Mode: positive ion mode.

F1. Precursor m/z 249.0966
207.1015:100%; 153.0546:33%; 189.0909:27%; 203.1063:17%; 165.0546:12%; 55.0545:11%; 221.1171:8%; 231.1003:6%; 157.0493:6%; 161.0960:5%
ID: Ion formula probably C10H17O7+. Another ion of the same compound would help confirm this. Much of the strong signal is not assigned to this ion. Eluted at 10.4 min.

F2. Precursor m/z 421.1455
421.1465:100% <C19H26NaO9+ (precursor)>; 245.1111:33%; 403.1362:27% <C19H24NaO8+ loss of H2O>; 341.1355:12% <C18H22NaO5+ loss of CH4O4>; 323.1248:9%; 119.0102:5% <C5H4NaO2+>; 245.0786:3% <C12H14NaO4+ loss of C7H12O5>; 385.1249:3%; 137.0209:2% <C5H6NaO3+>; 295.1305:2% <C17H20NaO3+ loss of C2H6O6>
ID: Ion C19H26NaO9+, likely [M+Na]+ of C19H26O9; structure open. Estimated probability 0.94. Eluted at 10.6 min.

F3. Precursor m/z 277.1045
259.0940:100% <C13H16NaO4+ loss of H2O>; 277.1048:62% <C13H18NaO5+ (precursor)>; 215.1041:6% <C12H16NaO2+ loss of CH2O3>
ID: Ion C13H18NaO5+, likely [M+Na]+ of C13H18O5; structure open. Estimated probability 0.90. Eluted at 10.6 min.

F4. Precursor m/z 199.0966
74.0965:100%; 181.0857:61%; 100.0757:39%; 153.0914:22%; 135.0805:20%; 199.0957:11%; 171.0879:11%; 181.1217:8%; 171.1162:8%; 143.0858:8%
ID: Ion C10H15O4+, likely [M+H]+ of C10H14O4; structure open. Eluted at 10.7 min.

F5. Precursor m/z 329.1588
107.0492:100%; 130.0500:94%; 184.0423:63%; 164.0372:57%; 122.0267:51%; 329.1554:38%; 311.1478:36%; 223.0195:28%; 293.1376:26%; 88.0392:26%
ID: Ion C16H25O7+, likely [M+H]+ of C16H24O7; structure open. Eluted at 10.7 min.

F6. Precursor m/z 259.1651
130.0499:100% <C5H8NO3+ loss of C7H15NO>; 147.0764:56% <C5H11N2O3+ loss of C7H12O>; 129.0659:48% <C5H9N2O2+ loss of C7H14O2>; 95.0855:19% <C7H11+ loss of C5H12N2O4>; 130.1227:14% <C7H16NO+ loss of C5H7NO3>; 84.0444:12% <C4H6NO+ loss of C8H17NO3>; 83.0604:10% <C4H7N2+ loss of C8H16O4>; 101.0710:8% <C4H9N2O+ loss of C8H14O3>; 113.0961:6% <C7H13O+ loss of C5H10N2O3>; 259.1654:6% <C12H23N2O4+ (precursor)>
ID: Tentatively 4-methylhexanoylglutamine, CCC(C)CCC(=O)NC(CCC(N)=O)C(=O)O or a related isomer (C12H22N2O4, [M+H]+). Estimated probability 0.53. Eluted at 10.6 min.
Candidates for C12H22N2O4 [M+H]+, with the chance of each: Gln-C7:0, CCCCCCC(=O)NC(CCC(N)=O)C(=O)O, p=0.30; 4-methylhexanoylglutamine, CCC(C)CCC(=O)NC(CCC(N)=O)C(=O)O, p=0.14; CC(C)CCCC(=O)NC(CCC(N)=O)C(=O)O (in silico), p=0.04; none of these, p=0.52

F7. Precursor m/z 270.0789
85.0284:100% <C4H5O2+ loss of C8H11NO2S>; 107.0493:59% <C7H7O+ loss of C5H9NO3S>; 270.0758:49%; 211.0963:30% <C11H15O4+ loss of CHNS>; 224.0717:23%; 60.0811:21% <C3H10N+>; 158.0600:15% <C10H8NO+ loss of C2H8O3S>; 196.0763:14%; 226.0859:12%; 122.0268:12% <C3H8NO2S+ loss of C9H8O2>
ID: Ion formula probably C12H16NO4S+. Estimated probability 0.81. Eluted at 9.8 min.

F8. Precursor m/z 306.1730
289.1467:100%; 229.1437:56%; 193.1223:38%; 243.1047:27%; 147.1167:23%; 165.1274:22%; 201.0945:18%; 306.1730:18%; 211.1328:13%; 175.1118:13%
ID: Losses from the precursor: NH3 to 289.1467. Ranked ion formulas (unconfirmed): C14H28NO4S+ (92% of fragment height). If C14H28NO4S+: fragment formulas: 289.1467 C14H25O4S+, 243.1047 C12H19O3S+, 229.1437 C12H21O4+, 211.1328 C12H19O3+, 201.0945 C10H17O2S+, 193.1223 C12H17O2+, 175.1118 C12H15O+, 165.1274 C11H17O+, 147.1167 C11H15+. Eluted at 10.6 min.

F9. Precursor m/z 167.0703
167.0704:100% <C9H11O3+ (precursor)>; 149.1325:30%; 107.0855:25%; 125.0596:18% <C7H9O2+ loss of C2H2O>; 84.9596:16%; 121.1010:15%; 93.0699:14% <C7H9+ loss of C2H2O3>; 71.0856:13%; 69.0700:12% <C5H9+ loss of C4H2O3>; 124.0507:11%
ID: Ion formula C9H11O3+; adduct and structure open. Estimated probability 1.00. Eluted at 10.7 min.

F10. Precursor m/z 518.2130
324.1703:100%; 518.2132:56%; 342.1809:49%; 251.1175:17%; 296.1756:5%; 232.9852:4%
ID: Losses from the precursor: C6H8O6 to 342.1809. Ranked ion formulas (unconfirmed): C25H32N3O9+ (93% of fragment height). The first would be C25H31N3O9 as [M+H]+. If C25H32N3O9+: fragments: 342.1809 C19H24N3O3+, 324.1703 C19H22N3O2+, 296.1756 C18H22N3O+, 251.1175 C16H15N2O+. Eluted at 9.9 min.

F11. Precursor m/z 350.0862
174.0550:100% <C10H8NO2+ loss of C6H8O6>; 130.0653:39% <C9H8N+>; 314.0660:29% <C16H12NO6+ loss of 2 H2O>; 332.0759:21% <C16H14NO7+ loss of H2O>; 286.2002:19%; 146.0598:19% <C9H8NO+>; 262.9901:12%; 281.0007:11%; 288.0442:9%; 92.0819:9%
ID: Ion formula probably C16H16NO8+. Estimated probability 0.74. Eluted at 9.9 min.

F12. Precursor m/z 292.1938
257.1569:100% <C14H25O2S+ loss of H2O + NH3>; 275.1673:59% <C14H27O3S+ loss of NH3>; 179.1430:46% <C12H19O+ loss of C2H11NO2S>; 161.1324:30% <C12H17+ loss of C2H13NO3S>; 292.1934:20% <C14H30NO3S+ (precursor)>; 137.1327:19% <C10H17+ loss of C4H13NO3S>; 229.1259:17% <C12H21O2S+ loss of C2H9NO>; 95.0855:14% <C7H11+ loss of C7H19NO3S>; 81.0699:8% <C6H9+>; 215.1461:8% <C12H23OS+ loss of C2H7NO2>
ID: Ion C14H30NO3S+, likely [M+NH4]+ of C14H26O3S; structure open. This scan alone may not settle the call. Estimated probability 0.75. Eluted at 10.6 min.

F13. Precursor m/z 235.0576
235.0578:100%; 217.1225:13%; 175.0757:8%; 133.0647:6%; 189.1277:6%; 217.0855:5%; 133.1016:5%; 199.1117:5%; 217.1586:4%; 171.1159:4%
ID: Ion formula C10H12NaO5+; adduct and structure open. Another ion of the same compound would help confirm this. Eluted at 10.6 min.

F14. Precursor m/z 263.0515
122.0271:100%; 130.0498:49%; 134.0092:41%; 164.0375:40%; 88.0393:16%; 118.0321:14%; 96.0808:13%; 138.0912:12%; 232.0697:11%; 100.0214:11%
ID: Losses from the precursor: C5H7NO3 to 134.0092. Ranked ion formulas (unconfirmed): C9H15N2O3S2+ (71% of fragment height). The first would be C9H14N2O3S2 as [M+H]+. If C9H15N2O3S2+: fragment formulas: 164.0375 C5H10NO3S+, 138.0912 C8H12NO+, 134.0092 C4H8NS2+, 130.0498 C5H8NO3+, 122.0271 C3H8NO2S+, 118.0321 C4H8NOS+, 100.0214 C4H6NS+, 96.0808 C6H10N+, 88.0393 C3H6NO2+. Eluted at 10.5 min.

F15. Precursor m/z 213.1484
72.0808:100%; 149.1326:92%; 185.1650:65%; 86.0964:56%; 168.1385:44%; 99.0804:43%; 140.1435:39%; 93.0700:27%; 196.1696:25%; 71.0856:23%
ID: Losses from the precursor: CH2O2 + H2O to 149.1326. Fragments with one fitting formula: 168.1385 C10H18NO+, 149.1326 C11H17+, 140.1435 C9H18N+, 99.0804 C6H11O+, 93.0700 C7H9+, 71.0856 C5H11+. Eluted at 10.7 min.

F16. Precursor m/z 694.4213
103.0389:100% <C4H7O3+>; 89.0596:83% <C4H9O2+>; 133.0859:78% <C6H13O3+>; 177.1120:27% <C8H17O4+>; 87.0440:26% <C4H7O2+>; 694.4235:25% <C30H64NO16+ (precursor)>; 147.0650:18% <C6H11O4+>; 131.0702:12% <C6H11O3+>; 235.1174:10% <C10H19O6+>; 649.3635:9% <C28H57O16+ loss of C2H7N>
ID: Ion C30H64NO16+, likely [M+NH4]+ of C30H60O16; structure open. Estimated probability 0.78. Eluted at 10.2 min.

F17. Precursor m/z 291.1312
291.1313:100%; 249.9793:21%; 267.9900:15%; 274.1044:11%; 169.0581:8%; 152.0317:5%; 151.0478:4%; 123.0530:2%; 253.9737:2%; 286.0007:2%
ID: Ion formula C13H20N2NaO4+; adduct and structure open. This scan alone may not settle the call. Eluted at 10.3 min.

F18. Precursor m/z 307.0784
199.0213:100% <C6H8NaO6+ loss of C7H8O>; 181.0107:23% <C6H6NaO5+ loss of C7H10O2>; 307.0784:18% <C13H16NaO7+ (precursor)>
ID: Tentatively P-cresol glucuronide, Cc1ccc(OC2OC(C(=O)O)C(O)C(O)C2O)cc1 or a related isomer (C13H16O7, [M+Na]+). Estimated probability 0.54. Eluted at 9.9 min.
Candidates for C13H16O7 [M+Na]+, with the chance of each: P-cresol glucuronide, Cc1ccc(OC2OC(C(=O)O)C(O)C(O)C2O)cc1, p=0.48; 3,4,5-trihydroxy-6-(3-methylphenoxy)oxane-2-carboxylic acid, Cc1cccc(OC2OC(C(=O)O)C(O)C(O)C2O)c1 (in silico), p=0.03; none of these, p=0.49

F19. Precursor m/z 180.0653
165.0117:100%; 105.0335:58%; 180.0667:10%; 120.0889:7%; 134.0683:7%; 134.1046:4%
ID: Ion formula C9H10NO3+; adduct and structure open. Eluted at 10.0 min.

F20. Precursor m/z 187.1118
187.1116:100% <C13H15O+ (precursor)>; 88.0216:74%; 159.1168:45% <C12H15+ loss of CO>; 117.0699:33% <C9H9+ loss of C4H6O>; 159.0805:17% <C11H11O+ loss of C2H4>; 145.1013:13% <C11H13+ loss of C2H2O>; 172.0886:12% <C12H12O+•>; 83.0855:9% <C6H11+ loss of C7H4O>; 123.1171:9%; 145.0645:7% <C10H9O+ loss of C3H6>
ID: Ion formula C13H15O+; adduct and structure open. Estimated probability 0.99. Eluted at 10.7 min.

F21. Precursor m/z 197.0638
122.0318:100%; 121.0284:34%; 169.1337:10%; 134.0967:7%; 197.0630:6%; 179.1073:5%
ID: Ion formula C9H10NO4+; adduct and structure open. The selected precursor is its M+1 isotope peak. Eluted at 10.4 min.

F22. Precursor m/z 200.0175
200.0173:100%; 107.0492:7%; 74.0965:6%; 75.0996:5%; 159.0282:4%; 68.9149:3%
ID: Ion formula C6H11NNaOS2+; adduct and structure open. Another ion of the same compound would help confirm this. Eluted at 10.7 min.

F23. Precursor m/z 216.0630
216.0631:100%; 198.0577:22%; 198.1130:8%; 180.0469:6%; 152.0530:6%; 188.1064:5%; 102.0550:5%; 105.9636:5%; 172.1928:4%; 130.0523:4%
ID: Ion formula probably C10H11NNaO3+. Another ion of the same compound would help confirm this. Eluted at 10.1 min.

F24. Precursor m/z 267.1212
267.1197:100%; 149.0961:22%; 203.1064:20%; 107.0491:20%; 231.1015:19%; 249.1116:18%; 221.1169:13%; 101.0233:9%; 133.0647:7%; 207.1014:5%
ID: Losses from the precursor: H2O to 249.1116, CH2O2 to 221.1169, C2H4O2 to 207.1014, CH2O2 + H2O to 203.1064. Fragments with one fitting formula: 149.0961 C10H13O+, 107.0491 C7H7O+, 101.0233 C4H5O3+. Ranked ion formulas (unconfirmed): C9H20ClN4O3+ (93% of fragment height). Eluted at 10.2 min.

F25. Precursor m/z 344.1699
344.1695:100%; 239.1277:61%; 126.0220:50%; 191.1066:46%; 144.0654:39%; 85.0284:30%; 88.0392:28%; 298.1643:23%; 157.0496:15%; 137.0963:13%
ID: Losses from the precursor: CH2O2 to 298.1643. Fragments with one fitting formula: 157.0496 C7H9O4+, 144.0654 C6H10NO3+, 137.0963 C9H13O+, 88.0392 C3H6NO2+, 85.0284 C4H5O2+. Eluted at 10.0 min.

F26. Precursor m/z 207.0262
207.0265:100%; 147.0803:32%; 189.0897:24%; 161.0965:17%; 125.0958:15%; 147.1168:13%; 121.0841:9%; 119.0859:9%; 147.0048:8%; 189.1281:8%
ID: Losses from the precursor: C2H4O2 to 147.0048. Eluted at 10.1 min.

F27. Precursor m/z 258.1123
182.0965:100% <C13H12N+ loss of C2H4O3>; 85.0283:21% <C4H5O2+ loss of C11H11NO>; 212.1655:12%; 258.1120:7% <C15H16NO3+ (precursor)>; 199.0966:7%; 194.1541:6%; 167.0726:5%
ID: Ion formula probably C15H16NO3+. Estimated probability 0.68. Eluted at 9.9 min.

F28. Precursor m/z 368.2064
368.2063:100% <C19H30NO6+ (precursor)>; 85.0284:27% <C4H5O2+>; 189.0911:18% <C12H13O2+ loss of C7H17NO4>; 60.0810:10% <C3H10N+>; 119.0856:10% <C9H11+>; 243.1167:10%; 161.0960:9% <C11H13O+>; 147.0802:6% <C10H11O+>; 196.1081:5%; 291.1228:4% <C16H19O5+ loss of C3H11NO>
ID: Ion C19H30NO6+, likely [M+H]+ of C19H29NO6; structure open. Estimated probability 0.84. Eluted at 10.3 min.

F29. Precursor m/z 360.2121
201.1233:100% <C9H17N2O3+ loss of C7H13NO3>; 86.0963:34% <C5H12N+>; 229.1184:21% <C10H17N2O4+ loss of C6H13NO2>; 132.1018:6% <C6H14NO2+>; 183.1131:4% <C9H15N2O2+ loss of C7H15NO4>
ID: Tentatively Asp-Ile-Ile, CCC(C)C(NC(=O)C(NC(=O)C(N)CC(=O)O)C(C)CC)C(=O)O or a related isomer (C16H29N3O6, [M+H]+). Estimated probability 0.51. Eluted at 10.0 min.

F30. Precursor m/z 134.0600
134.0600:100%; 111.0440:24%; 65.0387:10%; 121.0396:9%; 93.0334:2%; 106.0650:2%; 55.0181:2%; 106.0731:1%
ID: Ion formula C8H8NO+; adduct and structure open. Eluted at 10.2 min.

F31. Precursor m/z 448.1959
90.0913:100% <C4H12NO+>; 183.0804:61% <C13H11O+>; 448.1961:10% <C23H30NO8+ (precursor)>
ID: Ion formula probably C23H30NO8+. Estimated probability 0.52. Eluted at 10.0 min.

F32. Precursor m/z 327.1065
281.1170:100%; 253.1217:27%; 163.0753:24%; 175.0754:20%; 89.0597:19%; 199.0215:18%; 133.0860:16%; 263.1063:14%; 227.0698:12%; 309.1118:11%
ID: Likely calcium adduct ion: CaC18H22NCl+. Estimated probability 0.52. Eluted at 10.6 min.

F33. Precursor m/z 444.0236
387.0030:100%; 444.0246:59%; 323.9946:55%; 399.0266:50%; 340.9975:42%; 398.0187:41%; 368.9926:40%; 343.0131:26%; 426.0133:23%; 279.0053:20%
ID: Losses from the precursor: H2O to 426.0133, CH2O2 to 398.0187, C2H5NO2 to 368.9926. Ranked ion formulas (unconfirmed): C18H16Cl2NO8+ (96% of fragment height). The first would be C18H15Cl2NO8 as [M+H]+. If C18H16Cl2NO8+: fragment formulas: 426.0133 C18H14Cl2NO7+, 398.0187 C17H14Cl2NO6+, 387.0030 C16H13Cl2O7+, 368.9926 C16H11Cl2O6+, 343.0131 C15H13Cl2O5+, 340.9975 C15H11Cl2O5+, 279.0053 C13H8ClO5+. Eluted at 10.3 min.

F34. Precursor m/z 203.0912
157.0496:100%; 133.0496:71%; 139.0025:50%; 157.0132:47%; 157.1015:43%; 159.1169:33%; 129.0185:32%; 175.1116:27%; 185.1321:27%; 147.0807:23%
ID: Ion formula probably C9H15O5+. Eluted at 10.5 min.

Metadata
Organism: Homo sapiens
Sample metadata: treatment: nonsmokers; material: urine; method: LC-MS/MS positive, data-dependent MS2 setting IE0
Title: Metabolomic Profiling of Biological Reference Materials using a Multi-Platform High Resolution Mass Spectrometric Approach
